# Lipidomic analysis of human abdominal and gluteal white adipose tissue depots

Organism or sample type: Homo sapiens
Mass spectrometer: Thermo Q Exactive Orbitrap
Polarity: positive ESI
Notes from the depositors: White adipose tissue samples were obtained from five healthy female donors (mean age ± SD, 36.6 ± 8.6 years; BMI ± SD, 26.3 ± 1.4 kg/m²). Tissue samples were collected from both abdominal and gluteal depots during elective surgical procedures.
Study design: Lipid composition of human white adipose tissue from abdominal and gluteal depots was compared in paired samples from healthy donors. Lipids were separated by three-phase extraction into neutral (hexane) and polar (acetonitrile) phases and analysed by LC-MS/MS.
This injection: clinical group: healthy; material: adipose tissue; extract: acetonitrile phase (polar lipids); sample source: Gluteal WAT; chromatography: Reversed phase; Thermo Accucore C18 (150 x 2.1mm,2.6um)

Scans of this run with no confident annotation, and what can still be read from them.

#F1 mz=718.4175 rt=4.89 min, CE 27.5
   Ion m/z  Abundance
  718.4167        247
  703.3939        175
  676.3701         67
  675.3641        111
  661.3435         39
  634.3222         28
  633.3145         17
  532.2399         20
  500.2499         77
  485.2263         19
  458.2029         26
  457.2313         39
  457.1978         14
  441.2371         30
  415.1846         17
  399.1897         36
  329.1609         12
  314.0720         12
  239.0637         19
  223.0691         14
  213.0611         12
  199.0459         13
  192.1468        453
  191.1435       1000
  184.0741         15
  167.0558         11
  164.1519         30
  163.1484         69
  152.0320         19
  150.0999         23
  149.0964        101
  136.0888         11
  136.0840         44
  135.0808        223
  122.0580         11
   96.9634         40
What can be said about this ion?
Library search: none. No confident formula. By mass alone: 163.1484 C12H19+, 149.0964 C10H13O+, 135.0808 C9H11O+. The spectrum may be mixed.

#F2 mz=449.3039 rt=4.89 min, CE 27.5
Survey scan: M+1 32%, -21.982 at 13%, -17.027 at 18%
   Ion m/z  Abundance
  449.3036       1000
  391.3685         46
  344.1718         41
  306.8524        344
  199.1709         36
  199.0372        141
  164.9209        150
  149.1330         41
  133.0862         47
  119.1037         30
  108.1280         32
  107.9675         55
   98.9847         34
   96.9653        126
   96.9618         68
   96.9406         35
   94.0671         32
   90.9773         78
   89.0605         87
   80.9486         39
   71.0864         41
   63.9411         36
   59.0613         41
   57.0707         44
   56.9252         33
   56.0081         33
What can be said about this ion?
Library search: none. No confident formula. By mass alone: 149.1330 C11H17+, 133.0862 C6H13O3+, 89.0605 C4H9O2+. Commonly read as 89.0605 (polyethylene glycol unit), though other structures fit.

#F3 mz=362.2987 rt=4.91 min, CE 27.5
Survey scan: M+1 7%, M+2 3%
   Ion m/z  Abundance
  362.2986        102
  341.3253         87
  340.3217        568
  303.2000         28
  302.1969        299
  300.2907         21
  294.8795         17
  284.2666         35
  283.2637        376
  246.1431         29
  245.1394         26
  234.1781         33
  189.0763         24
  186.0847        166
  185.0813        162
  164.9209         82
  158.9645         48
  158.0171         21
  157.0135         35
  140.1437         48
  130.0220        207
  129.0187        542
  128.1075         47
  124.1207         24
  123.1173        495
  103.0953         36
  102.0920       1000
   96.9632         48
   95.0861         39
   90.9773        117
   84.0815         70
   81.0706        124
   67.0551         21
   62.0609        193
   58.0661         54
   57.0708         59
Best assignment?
Reads as multiply charged ion. This ion alone may not settle the call.
